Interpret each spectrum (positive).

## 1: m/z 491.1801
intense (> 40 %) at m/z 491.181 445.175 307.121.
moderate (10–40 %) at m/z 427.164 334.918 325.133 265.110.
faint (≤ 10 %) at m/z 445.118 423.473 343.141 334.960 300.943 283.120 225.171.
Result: Mass differences fit CH2O2 to 445.175, CH2O2 + H2O to 427.164. Formula candidates: C27H27N2O7+ (score 0.66, explains 80%). If right, neutral C27H26N2O7, [M+H]+. Under C27H27N2O7+: peaks explained: 445.175 C26H25N2O5+, 427.164 C26H23N2O4+, 325.133 C22H17N2O+. Retention 3.4 min.

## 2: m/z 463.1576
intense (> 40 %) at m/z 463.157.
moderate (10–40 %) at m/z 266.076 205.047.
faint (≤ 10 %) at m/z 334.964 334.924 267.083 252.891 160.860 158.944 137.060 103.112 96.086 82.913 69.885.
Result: Tentatively COc1cc(C(O)C(CO)Oc2c(OC)cc(C(O)C(O)CO)cc2OC)ccc1O (C21H28O10, [M+Na]+). This scan alone may not settle the call. (p = 0.58). Retention 3.6 min.
Ranked candidates for C21H28O10 [M+Na]+: 0.58 COc1cc(C(O)C(CO)Oc2c(OC)cc(C(O)C(O)CO)cc2OC)ccc1O | 0.42 other
Peak formulas, by exact mass: 103.112 C6H15O+ | 137.060 C8H9O2+ | 205.047 C9H10NaO4+ | 266.076 C11H15NaO6+• | 267.083 C11H16NaO6+ | 463.157 C21H28NaO10+ precursor

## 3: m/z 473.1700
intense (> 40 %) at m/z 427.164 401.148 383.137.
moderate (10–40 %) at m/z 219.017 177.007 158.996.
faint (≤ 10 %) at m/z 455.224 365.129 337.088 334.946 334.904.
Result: Mass differences fit CH2O2 to 427.164. Formula candidates: C19H29N4O8S+ (score 0.11, explains 74%). Retention 3.7 min.

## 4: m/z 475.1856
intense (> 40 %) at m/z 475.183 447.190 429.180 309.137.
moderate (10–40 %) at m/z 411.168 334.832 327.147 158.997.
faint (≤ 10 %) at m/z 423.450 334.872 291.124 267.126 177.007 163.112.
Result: Best ion formula, uncertain: C25H28N2NaO6+. Another ion of the same compound would help confirm this. (p = 0.52). Retention 3.8 min.
Peak formulas, by exact mass: 163.112 C11H15O+ | 291.124 C16H19O5+ | 309.137 C20H18N2Na+ | 327.147 C20H20N2NaO+ | 411.168 C24H24N2NaO3+ | 429.180 C24H26N2NaO4+ | 447.190 C24H28N2NaO5+ | 475.183 C25H28N2NaO6+ precursor

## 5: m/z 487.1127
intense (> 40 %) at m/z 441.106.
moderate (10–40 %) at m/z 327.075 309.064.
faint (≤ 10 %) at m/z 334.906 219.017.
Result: Reads as metal adduct ion. (p = 0.55). Retention 3.8 min.

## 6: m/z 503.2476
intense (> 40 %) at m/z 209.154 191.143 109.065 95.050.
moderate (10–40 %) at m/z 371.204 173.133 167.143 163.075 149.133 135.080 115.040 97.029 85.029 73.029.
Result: Likely formula C24H38O11 ([M+H]+, ion C24H39O11+). (p = 0.77). Retention 3.9 min.
Ranked candidates for C24H38O11 [M+H]+: 0.05 CC1=CC(=O)CC(C)(C)C1C=CC(C)OC1OC(CO)C(O)C(O)C1OC1OCC(O)(CO)C1O | 0.05 Eriojaposide A, CC1=CC(=O)CC(C)(C)C1C=CC(C)OC1OC(COC2OCC(O)C(O)C2O)C(O)C(O)C1O | 0.03 3-Oxo-alpha-ionol 9-[apiosyl-(1->6)-glucoside], CC1=CC(=O)CC(C)(C)C1C=CC(C)OC1OC(COC2OCC(O)(CO)C2O)C(O)C(O)C1O | 0.87 other
Peak formulas, by exact mass: 73.029 C3H5O2+ | 85.029 C4H5O2+ | 95.050 C6H7O+ | 97.029 C5H5O2+ | 109.065 C7H9O+ | 115.040 C5H7O3+ | 135.080 C9H11O+ | 149.133 C11H17+ | 163.075 C10H11O2+ | 167.143 C11H19O+ | 173.133 C13H17+ | 191.143 C13H19O+ | 209.154 C13H21O2+

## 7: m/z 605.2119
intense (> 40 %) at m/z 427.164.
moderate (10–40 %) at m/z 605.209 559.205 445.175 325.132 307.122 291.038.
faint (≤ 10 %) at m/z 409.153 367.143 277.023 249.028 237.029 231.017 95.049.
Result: Best ion formula, uncertain: C29H39ClNaO10+. (p = 0.51). Retention 3.9 min.
Peak formulas, by exact mass: 95.049 C6H7O+ | 237.029 C10H11ClNaO3+ | 249.028 C11H11ClNaO3+ | 277.023 C12H11ClNaO4+ | 325.132 C19H23ClNaO+ | 367.143 C21H25ClNaO2+ | 409.153 C23H27ClNaO3+ | 427.164 C23H29ClNaO4+ | 445.175 C23H31ClNaO5+ | 559.205 C28H37ClNaO8+ | 605.209 C29H39ClNaO10+ precursor

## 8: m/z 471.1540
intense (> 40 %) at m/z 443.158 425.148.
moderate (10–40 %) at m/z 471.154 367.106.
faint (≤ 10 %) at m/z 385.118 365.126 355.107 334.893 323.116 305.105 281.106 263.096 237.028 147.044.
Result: Mass differences fit CO to 443.158, CH2O2 to 425.148. Formula candidates: C27H23N2O6+ (score 0.43, explains 87%); C18H31O12S+ (score 0.09, explains 84%). Retention 3.9 min.

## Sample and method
Organism or sample type: Tetraneuris herbacea
MS platform: Orbitrap Fusion
Material: leaf
Setting: botanical garden, adult live plants
Data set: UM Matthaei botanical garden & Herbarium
